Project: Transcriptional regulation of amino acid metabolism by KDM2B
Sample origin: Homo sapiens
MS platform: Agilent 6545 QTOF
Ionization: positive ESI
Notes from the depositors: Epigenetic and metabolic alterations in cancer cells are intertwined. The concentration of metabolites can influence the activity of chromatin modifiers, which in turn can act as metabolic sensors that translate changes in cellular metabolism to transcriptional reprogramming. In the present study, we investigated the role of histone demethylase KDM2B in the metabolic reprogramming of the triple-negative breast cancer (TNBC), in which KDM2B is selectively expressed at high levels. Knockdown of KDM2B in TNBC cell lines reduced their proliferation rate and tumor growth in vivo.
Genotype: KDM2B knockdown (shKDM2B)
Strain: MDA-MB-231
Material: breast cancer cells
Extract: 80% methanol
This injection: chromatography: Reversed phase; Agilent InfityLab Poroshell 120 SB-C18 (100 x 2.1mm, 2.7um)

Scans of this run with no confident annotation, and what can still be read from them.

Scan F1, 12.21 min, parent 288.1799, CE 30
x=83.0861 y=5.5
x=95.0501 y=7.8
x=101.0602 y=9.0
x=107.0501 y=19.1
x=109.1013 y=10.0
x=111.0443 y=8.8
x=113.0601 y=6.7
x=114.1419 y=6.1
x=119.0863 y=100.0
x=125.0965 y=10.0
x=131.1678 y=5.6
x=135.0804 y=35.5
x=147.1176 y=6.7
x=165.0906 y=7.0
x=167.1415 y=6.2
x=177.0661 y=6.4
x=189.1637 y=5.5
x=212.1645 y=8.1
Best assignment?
Ion C14H26NO5+, likely [M+NH4]+ of C14H22O5; structure open. Estimated probability 0.81.
Annotated peaks: m/z 212.1645 C12H22NO2+; m/z 147.1176 C11H15+; m/z 135.0804 C9H11O+; m/z 125.0965 C8H13O+; m/z 119.0863 C9H11+; m/z 113.0601 C6H9O2+; m/z 111.0443 C6H7O2+; m/z 109.1013 C8H13+; m/z 107.0501 C7H7O+; m/z 101.0602 C5H9O2+; m/z 95.0501 C6H7O+; m/z 83.0861 C6H11+

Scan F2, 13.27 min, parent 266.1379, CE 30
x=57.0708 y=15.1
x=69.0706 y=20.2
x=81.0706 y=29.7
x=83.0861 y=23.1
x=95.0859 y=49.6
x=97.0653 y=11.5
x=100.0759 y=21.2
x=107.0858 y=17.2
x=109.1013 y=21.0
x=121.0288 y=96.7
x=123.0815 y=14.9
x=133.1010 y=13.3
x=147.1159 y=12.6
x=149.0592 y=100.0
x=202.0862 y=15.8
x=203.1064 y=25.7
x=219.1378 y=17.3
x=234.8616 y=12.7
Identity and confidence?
Best ion formula, uncertain: C14H20NO4+. Estimated probability 0.82.
Annotated peaks: m/z 202.0862 C12H12NO2+; m/z 133.1010 C10H13+; m/z 123.0815 C8H11O+; m/z 121.0288 C7H5O2+; m/z 109.1013 C8H13+; m/z 107.0858 C8H11+; m/z 100.0759 C5H10NO+; m/z 97.0653 C6H9O+; m/z 95.0859 C7H11+; m/z 83.0861 C6H11+; m/z 81.0706 C6H9+; m/z 69.0706 C5H9+; m/z 57.0708 C4H9+

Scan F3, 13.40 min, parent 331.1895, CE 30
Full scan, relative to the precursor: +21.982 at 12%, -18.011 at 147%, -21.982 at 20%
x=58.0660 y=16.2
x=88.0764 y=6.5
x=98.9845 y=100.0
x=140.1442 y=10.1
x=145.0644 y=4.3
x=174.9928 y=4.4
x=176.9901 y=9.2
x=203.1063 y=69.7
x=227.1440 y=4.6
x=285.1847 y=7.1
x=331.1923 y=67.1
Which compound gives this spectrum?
Composition C20H27O4+; not identified further.

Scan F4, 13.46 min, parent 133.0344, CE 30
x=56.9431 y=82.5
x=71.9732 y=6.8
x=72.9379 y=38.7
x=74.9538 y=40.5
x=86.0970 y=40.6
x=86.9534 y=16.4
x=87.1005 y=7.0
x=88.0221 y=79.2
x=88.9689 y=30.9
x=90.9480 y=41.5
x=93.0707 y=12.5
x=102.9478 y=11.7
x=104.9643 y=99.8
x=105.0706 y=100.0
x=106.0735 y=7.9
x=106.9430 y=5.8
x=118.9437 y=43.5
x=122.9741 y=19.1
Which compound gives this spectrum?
Reads as inorganic or metal-containing ion. This scan alone may not settle the call. Estimated probability 0.78.

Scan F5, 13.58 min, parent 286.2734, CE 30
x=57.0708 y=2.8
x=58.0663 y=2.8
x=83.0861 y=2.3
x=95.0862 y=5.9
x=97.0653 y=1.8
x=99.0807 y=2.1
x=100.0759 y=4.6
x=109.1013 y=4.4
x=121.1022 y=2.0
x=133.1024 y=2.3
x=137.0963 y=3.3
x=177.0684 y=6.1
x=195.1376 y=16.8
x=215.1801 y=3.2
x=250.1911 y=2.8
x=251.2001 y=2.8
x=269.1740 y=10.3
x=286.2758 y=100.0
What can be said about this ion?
Best ion formula, uncertain: C17H36NO2+.

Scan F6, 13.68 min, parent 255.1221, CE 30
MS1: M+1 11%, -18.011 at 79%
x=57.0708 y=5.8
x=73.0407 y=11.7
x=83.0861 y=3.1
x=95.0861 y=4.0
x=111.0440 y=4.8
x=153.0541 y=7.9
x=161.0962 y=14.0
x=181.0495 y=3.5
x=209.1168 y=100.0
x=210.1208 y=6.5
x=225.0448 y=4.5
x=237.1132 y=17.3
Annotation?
Composition C13H19O5+; not identified further. Another ion of the same compound would help confirm this.

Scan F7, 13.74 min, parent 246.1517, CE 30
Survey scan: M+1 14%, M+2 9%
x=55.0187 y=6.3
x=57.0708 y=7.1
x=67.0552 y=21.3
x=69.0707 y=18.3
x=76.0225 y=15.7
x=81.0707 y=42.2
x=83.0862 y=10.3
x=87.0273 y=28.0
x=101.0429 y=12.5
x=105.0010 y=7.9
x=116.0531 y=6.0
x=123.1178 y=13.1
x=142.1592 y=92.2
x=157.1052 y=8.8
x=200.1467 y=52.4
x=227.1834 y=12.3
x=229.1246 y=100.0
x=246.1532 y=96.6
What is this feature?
Composition C12H24NO2S+; not identified further. Likely class: Carboxylic acids and derivatives. Estimated probability 1.00.
Annotated peaks: m/z 246.1532 C12H24NO2S+ (precursor); m/z 200.1467 C11H22NS+; m/z 157.1052 C9H17S+; m/z 142.1592 C9H20N+; m/z 123.1178 C9H15+; m/z 116.0531 C5H10NS+; m/z 105.0010 C3H5O2S+; m/z 101.0429 C5H9S+; m/z 87.0273 C4H7S+; m/z 83.0862 C6H11+; m/z 81.0707 C6H9+; m/z 76.0225 C2H6NS+; m/z 69.0707 C5H9+; m/z 67.0552 C5H7+; m/z 57.0708 C4H9+; m/z 55.0187 C3H3O+

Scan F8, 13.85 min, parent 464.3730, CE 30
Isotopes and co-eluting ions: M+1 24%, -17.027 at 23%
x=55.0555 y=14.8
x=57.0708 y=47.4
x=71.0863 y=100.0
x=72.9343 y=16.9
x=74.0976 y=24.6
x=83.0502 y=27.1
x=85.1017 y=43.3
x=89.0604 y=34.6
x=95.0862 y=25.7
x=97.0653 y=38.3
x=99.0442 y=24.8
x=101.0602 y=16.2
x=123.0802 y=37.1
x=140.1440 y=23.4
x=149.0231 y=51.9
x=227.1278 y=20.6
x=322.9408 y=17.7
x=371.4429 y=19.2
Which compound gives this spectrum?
Best ion formula, uncertain: C28H50NO4+. Estimated probability 0.76.
Annotated peaks: m/z 227.1278 C12H19O4+; m/z 149.0231 C8H5O3+; m/z 123.0802 C8H11O+; m/z 101.0602 C5H9O2+; m/z 99.0442 C5H7O2+; m/z 97.0653 C6H9O+; m/z 95.0862 C7H11+; m/z 85.1017 C6H13+; m/z 83.0502 C5H7O+; m/z 71.0863 C5H11+; m/z 57.0708 C4H9+

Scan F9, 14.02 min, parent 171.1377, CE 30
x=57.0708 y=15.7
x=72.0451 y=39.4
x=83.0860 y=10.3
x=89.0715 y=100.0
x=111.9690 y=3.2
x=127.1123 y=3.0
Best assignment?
Ion C10H19O2+, likely [M+H]+ of C10H18O2; structure open.

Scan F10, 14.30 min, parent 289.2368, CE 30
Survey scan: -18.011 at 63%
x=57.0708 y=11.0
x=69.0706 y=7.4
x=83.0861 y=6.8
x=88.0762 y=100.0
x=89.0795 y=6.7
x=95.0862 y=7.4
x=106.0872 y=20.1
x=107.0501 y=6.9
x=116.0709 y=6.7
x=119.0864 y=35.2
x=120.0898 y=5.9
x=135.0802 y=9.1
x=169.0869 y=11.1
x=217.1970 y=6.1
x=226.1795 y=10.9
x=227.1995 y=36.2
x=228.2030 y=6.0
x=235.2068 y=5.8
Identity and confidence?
Ion C16H33O4+, likely [M+H]+ of C16H32O4; structure open. Some main peaks are unassigned, so the spectrum may be mixed.

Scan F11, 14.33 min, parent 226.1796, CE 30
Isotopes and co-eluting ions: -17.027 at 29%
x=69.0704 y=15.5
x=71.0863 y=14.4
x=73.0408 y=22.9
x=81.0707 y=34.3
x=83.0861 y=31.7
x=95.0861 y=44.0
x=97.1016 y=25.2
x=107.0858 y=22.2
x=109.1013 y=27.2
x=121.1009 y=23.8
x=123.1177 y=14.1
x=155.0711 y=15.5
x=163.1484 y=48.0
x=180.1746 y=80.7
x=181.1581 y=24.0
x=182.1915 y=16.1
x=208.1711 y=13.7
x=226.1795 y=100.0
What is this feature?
Precursor loses H2O to 208.1711, CO2 to 182.1915, CH3NO to 181.1581, CH2O2 to 180.1746. Low-mass fragments fit 163.1484 C12H19+, 123.1177 C9H15+, 109.1013 C8H13+, 107.0858 C8H11+, 97.1016 C7H13+, 95.0861 C7H11+, 83.0861 C6H11+, 71.0863 C5H11+, 69.0704 C5H9+.

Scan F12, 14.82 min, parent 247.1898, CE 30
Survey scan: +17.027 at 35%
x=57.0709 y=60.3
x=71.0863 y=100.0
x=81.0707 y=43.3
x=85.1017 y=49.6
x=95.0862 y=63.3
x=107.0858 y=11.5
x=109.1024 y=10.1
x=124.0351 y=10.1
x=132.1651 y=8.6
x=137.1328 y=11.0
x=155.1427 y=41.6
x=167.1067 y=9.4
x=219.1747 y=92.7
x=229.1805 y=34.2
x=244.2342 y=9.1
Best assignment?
Likely the lipid MG 10:0 (C13H26O4, [M+H]+). Estimated probability 0.81.
Annotated peaks: m/z 229.1805 C13H25O3+; m/z 167.1067 C10H15O2+; m/z 155.1427 C10H19O+; m/z 137.1328 C10H17+; m/z 109.1024 C8H13+; m/z 107.0858 C8H11+; m/z 95.0862 C7H11+; m/z 85.1017 C6H13+; m/z 81.0707 C6H9+; m/z 71.0863 C5H11+; m/z 57.0709 C4H9+

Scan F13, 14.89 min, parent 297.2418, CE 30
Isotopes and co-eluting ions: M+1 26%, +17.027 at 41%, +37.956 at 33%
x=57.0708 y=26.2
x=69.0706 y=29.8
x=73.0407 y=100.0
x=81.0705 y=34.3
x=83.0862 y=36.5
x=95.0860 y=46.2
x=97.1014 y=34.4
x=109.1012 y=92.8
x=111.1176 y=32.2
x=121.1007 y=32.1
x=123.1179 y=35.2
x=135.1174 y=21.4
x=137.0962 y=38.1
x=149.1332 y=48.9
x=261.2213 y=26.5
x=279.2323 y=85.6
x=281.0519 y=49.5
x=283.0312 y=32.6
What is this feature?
Composition C18H33O3+; not identified further. Estimated probability 1.00.
Annotated peaks: m/z 279.2323 C18H31O2+; m/z 261.2213 C18H29O+; m/z 149.1332 C11H17+; m/z 137.0962 C9H13O+; m/z 135.1174 C10H15+; m/z 123.1179 C9H15+; m/z 121.1007 C9H13+; m/z 111.1176 C8H15+; m/z 109.1012 C8H13+; m/z 97.1014 C7H13+; m/z 95.0860 C7H11+; m/z 83.0862 C6H11+; m/z 81.0705 C6H9+; m/z 69.0706 C5H9+; m/z 57.0708 C4H9+

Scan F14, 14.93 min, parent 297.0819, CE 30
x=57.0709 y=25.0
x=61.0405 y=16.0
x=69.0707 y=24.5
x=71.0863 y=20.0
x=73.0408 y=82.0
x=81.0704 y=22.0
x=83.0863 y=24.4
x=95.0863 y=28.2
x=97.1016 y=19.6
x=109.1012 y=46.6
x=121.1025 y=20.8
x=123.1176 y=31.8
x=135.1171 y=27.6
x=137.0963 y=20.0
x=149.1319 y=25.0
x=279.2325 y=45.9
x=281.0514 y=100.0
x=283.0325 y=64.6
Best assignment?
Low-mass fragments fit 95.0863 C7H11+, 83.0863 C6H11+, 81.0704 C6H9+, 71.0863 C5H11+.

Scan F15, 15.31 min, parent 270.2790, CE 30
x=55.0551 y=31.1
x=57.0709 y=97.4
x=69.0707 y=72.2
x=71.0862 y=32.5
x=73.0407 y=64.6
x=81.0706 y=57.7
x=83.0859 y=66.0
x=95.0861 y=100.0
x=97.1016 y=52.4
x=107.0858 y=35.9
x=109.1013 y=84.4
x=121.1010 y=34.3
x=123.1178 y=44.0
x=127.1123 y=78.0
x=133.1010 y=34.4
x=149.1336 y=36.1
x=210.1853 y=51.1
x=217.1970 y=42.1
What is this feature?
Ion C17H36NO+, likely [M+NH4]+ of C17H32O; structure open. Estimated probability 0.88.
Annotated peaks: m/z 127.1123 C8H15O+; m/z 123.1178 C9H15+; m/z 121.1010 C9H13+; m/z 109.1013 C8H13+; m/z 107.0858 C8H11+; m/z 97.1016 C7H13+; m/z 95.0861 C7H11+; m/z 83.0859 C6H11+; m/z 81.0706 C6H9+; m/z 71.0862 C5H11+; m/z 69.0707 C5H9+; m/z 57.0709 C4H9+; m/z 55.0551 C4H7+
